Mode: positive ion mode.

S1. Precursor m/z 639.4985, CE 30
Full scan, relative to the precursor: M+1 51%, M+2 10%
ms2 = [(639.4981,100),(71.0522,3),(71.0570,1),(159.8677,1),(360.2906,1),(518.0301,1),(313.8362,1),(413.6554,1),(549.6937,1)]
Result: Ion formula C39H68NaO5+; adduct and structure open. Another ion of the same compound would help confirm this. Elutes at 374 s.

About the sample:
Source: Homo sapiens
Instrument: Thermo Q Exactive Plus Orbitrap
Study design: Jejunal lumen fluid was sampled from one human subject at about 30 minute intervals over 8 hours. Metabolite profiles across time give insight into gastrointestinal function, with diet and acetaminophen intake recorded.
Method: CSH, positive mode
Time: time point 14
Material: jejunum lumen supernatant
Sample: factor: Time point 14
Project: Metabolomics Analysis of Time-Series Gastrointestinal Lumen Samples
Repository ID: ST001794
